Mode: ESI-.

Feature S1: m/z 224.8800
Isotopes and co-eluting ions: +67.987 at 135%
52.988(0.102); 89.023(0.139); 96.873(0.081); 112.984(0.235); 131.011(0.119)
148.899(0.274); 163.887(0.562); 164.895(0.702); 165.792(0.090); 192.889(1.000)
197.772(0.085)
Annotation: Reads as inorganic or metal-containing ion. Estimated probability 0.80. Elutes at 1928 s. Collision energy 21.5.

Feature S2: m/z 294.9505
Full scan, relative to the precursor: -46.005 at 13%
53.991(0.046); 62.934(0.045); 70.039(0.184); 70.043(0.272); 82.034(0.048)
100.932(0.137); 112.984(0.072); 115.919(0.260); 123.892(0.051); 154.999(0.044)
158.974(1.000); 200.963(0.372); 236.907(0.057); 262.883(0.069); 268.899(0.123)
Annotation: Reads as inorganic or metal-containing ion. Estimated probability 0.80. Elutes at 1929 s. Collision energy 21.5.

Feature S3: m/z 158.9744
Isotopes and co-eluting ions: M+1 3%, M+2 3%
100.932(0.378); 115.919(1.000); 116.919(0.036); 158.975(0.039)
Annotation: Reads as inorganic or metal-containing ion. Estimated probability 0.80. Elutes at 1930 s. Collision energy 21.5.

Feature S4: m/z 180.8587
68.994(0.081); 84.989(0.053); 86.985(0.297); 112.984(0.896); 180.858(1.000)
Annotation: Reads as inorganic or metal-containing ion. Estimated probability 0.80. The spectrum may be mixed. Elutes at 1930 s. Collision energy 21.5.

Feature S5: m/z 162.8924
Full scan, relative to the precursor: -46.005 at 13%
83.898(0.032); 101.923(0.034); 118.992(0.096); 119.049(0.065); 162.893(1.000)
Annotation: Reads as inorganic or metal-containing ion. A better scan would help confirm this. Estimated probability 0.78. Elutes at 1930 s. Collision energy 21.5.

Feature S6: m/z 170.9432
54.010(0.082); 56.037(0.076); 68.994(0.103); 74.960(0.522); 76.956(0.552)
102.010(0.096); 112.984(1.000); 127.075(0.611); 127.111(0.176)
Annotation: Reads as inorganic or metal-containing ion. Estimated probability 0.80. The spectrum may be mixed. Elutes at 1931 s. Collision energy 21.5.

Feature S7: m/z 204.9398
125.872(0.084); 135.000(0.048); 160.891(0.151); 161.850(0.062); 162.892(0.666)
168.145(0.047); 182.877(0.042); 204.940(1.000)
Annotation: Reads as inorganic or metal-containing ion. Estimated probability 0.80. Elutes at 1931 s. Collision energy 21.5.

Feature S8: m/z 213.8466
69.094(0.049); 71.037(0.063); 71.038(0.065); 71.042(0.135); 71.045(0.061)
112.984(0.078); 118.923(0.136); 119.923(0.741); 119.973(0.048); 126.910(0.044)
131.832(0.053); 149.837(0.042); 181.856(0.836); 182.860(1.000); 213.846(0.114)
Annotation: Reads as inorganic or metal-containing ion. Estimated probability 0.80. The spectrum may be mixed. Elutes at 1931 s. Collision energy 21.5.

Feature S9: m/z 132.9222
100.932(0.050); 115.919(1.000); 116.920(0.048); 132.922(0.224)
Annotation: Reads as inorganic or metal-containing ion. A better scan would help confirm this. Estimated probability 0.78. Elutes at 1931 s. Collision energy 21.5.

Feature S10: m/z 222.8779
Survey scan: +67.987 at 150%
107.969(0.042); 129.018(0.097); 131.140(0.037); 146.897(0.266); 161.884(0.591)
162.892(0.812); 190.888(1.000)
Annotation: Reads as inorganic or metal-containing ion. Estimated probability 0.80. Elutes at 1931 s. Collision energy 21.5.

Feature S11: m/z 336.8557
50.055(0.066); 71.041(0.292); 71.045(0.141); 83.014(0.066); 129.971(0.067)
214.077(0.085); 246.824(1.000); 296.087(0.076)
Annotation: Reads as inorganic or metal-containing ion. Estimated probability 0.80. Elutes at 1932 s. Collision energy 21.5.

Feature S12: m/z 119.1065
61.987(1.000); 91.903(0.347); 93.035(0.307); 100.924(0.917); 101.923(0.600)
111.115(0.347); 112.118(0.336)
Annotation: Reads as inorganic or metal-containing ion. A better scan would help confirm this. Estimated probability 0.78. The spectrum may be mixed. Elutes at 1932 s. Collision energy 21.5.

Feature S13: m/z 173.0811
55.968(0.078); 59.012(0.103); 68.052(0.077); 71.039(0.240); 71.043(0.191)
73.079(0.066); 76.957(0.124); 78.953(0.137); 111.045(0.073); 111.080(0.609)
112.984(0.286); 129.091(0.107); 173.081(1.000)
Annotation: No confident match or formula. The spectrum may be mixed. Elutes at 1932 s. Collision energy 21.5.

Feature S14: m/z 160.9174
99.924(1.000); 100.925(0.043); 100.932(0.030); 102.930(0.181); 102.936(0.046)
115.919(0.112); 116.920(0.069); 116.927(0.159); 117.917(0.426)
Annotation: Reads as inorganic or metal-containing ion. Estimated probability 0.80. The spectrum may be mixed. Elutes at 1933 s. Collision energy 21.5.

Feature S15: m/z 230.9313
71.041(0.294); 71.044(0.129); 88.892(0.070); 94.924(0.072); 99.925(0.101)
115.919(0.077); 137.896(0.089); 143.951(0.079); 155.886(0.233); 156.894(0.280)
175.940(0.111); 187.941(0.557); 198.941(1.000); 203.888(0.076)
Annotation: Reads as inorganic or metal-containing ion. Estimated probability 0.80. Elutes at 1933 s. Collision energy 21.5.

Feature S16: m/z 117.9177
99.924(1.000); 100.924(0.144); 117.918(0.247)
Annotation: Reads as inorganic or metal-containing ion. Estimated probability 0.65. The spectrum may be mixed. Elutes at 1934 s. Collision energy 21.5.

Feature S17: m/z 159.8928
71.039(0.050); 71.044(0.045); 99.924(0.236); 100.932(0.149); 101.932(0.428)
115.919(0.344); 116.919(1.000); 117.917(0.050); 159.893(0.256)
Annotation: Reads as inorganic or metal-containing ion. Estimated probability 0.80. The spectrum may be mixed. Elutes at 1934 s. Collision energy 21.5.

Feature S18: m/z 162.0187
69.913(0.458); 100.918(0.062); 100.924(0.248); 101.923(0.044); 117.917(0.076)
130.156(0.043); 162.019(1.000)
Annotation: Reads as inorganic or metal-containing ion. Estimated probability 0.65. Elutes at 1936 s. Collision energy 21.5.

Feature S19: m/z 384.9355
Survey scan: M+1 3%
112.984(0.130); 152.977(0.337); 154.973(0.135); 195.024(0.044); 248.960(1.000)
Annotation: Reads as inorganic or metal-containing ion. Estimated probability 0.80. Elutes at 1936 s. Collision energy 21.5.

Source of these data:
Species: Solanum lycopersicum
Acquired on: Thermo Q Exactive Plus Orbitrap
Sample: strain: Moneymaker; material: roots; treatment: control (no waterlogging); method: C30 reversed phase, negative mode; extract: isopropanol/chloroform/methanol lipid extraction; chromatography: Reversed phase; Thermo Accucore C30 (150 x 2.1mm,2.6um)
Dataset: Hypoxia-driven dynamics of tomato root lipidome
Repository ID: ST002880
